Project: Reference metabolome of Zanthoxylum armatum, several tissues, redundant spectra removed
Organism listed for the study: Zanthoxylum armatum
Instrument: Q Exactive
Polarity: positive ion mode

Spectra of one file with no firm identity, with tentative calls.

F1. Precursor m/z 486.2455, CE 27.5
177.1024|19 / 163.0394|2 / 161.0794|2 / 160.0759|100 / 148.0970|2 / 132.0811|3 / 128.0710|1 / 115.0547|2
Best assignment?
Ranked ion formulas (unconfirmed): C22H36N3O9+ 0.31.

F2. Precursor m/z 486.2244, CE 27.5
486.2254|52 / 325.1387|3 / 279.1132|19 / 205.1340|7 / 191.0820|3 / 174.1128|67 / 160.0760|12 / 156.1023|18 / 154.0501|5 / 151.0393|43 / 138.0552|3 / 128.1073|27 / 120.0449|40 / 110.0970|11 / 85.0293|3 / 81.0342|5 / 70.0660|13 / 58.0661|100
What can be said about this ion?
By mass alone: 174.1128 C8H16NO3+, 156.1023 C8H14NO2+, 128.1073 C7H14NO+, 110.0970 C7H12N+.

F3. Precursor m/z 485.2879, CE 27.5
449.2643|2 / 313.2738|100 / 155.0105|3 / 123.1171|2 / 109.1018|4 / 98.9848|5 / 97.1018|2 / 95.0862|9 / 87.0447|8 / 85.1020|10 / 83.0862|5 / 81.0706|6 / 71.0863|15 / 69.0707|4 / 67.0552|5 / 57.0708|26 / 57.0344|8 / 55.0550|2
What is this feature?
Tentatively the lipid LPG 16:0 (C22H45O9P, [M+H]+). Estimated probability 0.67.
Peak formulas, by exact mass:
- 313.2738 = C19H37O3+ loss of C3H9O6P
- 109.1018 = C8H13+
- 98.9848 = H4O4P+
- 95.0862 = C7H11+
- 87.0447 = C4H7O2+
- 85.1020 = C6H13+
- 83.0862 = C6H11+
- 81.0706 = C6H9+
- 71.0863 = C5H11+
- 69.0707 = C5H9+
- 67.0552 = C5H7+
- 57.0708 = C4H9+
- 57.0344 = C3H5O+

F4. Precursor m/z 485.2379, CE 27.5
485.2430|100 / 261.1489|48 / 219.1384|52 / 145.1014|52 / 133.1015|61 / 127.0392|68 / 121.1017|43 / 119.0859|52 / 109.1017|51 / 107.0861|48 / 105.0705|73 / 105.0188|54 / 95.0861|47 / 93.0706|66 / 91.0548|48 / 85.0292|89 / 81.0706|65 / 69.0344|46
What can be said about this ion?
Ranked ion formulas (unconfirmed): C24H37O10+ 0.71. Top candidate: [M+H]+ of C24H36O10. If C24H37O10+: peaks explained: 261.1489 C16H21O3+, 219.1384 C14H19O2+, 145.1014 C11H13+, 133.1015 C10H13+, 127.0392 C6H7O3+, 121.1017 C9H13+, 119.0859 C9H11+, 109.1017 C8H13+, 107.0861 C8H11+, 105.0705 C8H9+, 105.0188 C3H5O4+, 95.0861 C7H11+, 93.0706 C7H9+, 91.0548 C7H7+, 85.0292 C4H5O2+, 81.0706 C6H9+, 69.0344 C4H5O+.

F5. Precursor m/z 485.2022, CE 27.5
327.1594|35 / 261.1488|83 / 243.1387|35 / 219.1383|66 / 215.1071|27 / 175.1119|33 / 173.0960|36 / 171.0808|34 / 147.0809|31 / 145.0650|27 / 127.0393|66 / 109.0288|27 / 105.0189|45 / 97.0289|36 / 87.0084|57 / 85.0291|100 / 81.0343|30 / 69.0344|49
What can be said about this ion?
Tentative composition C23H33O11+. Estimated probability 0.90.
Peak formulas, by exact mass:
- 327.1594 = C20H23O4+ loss of C3H10O7
- 261.1488 = C16H21O3+
- 243.1387 = C16H19O2+
- 219.1383 = C14H19O2+
- 215.1071 = C14H15O2+
- 175.1119 = C12H15O+
- 173.0960 = C12H13O+
- 171.0808 = C12H11O+
- 147.0809 = C10H11O+
- 145.0650 = C10H9O+
- 127.0393 = C6H7O3+
- 109.0288 = C6H5O2+
- 105.0189 = C3H5O4+
- 97.0289 = C5H5O2+
- 87.0084 = C3H3O3+
- 85.0291 = C4H5O2+
- 81.0343 = C5H5O+
- 69.0344 = C4H5O+

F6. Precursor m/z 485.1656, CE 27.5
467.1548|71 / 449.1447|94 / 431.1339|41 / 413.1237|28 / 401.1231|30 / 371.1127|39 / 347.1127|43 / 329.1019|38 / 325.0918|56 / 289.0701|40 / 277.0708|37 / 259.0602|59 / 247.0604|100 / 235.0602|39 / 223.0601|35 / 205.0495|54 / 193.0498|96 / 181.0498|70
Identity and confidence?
Likely formula C22H28O12 ([M+H]+, ion C22H29O12+). Estimated probability 0.84.
Peak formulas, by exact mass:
- 467.1548 = C22H27O11+ loss of H2O
- 449.1447 = C22H25O10+ loss of 2 H2O
- 431.1339 = C22H23O9+ loss of 3 H2O
- 413.1237 = C22H21O8+ loss of H8O4
- 401.1231 = C21H21O8+ loss of CH8O4
- 371.1127 = C20H19O7+ loss of C2H10O5
- 347.1127 = C18H19O7+ loss of C4H10O5
- 325.0918 = C15H17O8+ loss of C7H12O4
- 277.0708 = C14H13O6+
- 259.0602 = C14H11O5+
- 247.0604 = C13H11O5+
- 235.0602 = C12H11O5+
- 223.0601 = C11H11O5+
- 205.0495 = C11H9O4+
- 193.0498 = C10H9O4+
- 181.0498 = C9H9O4+

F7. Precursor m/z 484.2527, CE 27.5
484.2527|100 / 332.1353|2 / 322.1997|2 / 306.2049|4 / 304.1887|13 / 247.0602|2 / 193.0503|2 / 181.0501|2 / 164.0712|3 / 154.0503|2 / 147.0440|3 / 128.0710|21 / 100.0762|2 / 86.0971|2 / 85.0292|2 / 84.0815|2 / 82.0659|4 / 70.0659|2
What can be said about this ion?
Losses from the precursor: C6H10O5 to 322.1997, C6H12O6 to 304.1887. By mass alone: 154.0503 C7H8NO3+, 128.0710 C6H10NO2+, 100.0762 C5H10NO+, 86.0971 C5H12N+, 84.0815 C5H10N+, 82.0659 C5H8N+. Ranked ion formulas (unconfirmed): C22H39NNaO9+ 0.11.

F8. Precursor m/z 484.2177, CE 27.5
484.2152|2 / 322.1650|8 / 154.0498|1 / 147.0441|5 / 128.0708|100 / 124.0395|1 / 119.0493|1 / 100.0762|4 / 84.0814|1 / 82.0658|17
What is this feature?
Likely formula C23H33NO10 ([M+H]+, ion C23H34NO10+). Estimated probability 0.74.
Peak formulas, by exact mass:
- 484.2152 = precursor
- 322.1650 = C17H24NO5+ loss of C6H10O5
- 147.0441 = C9H7O2+
- 128.0708 = C6H10NO2+
- 100.0762 = C5H10NO+
- 82.0658 = C5H8N+
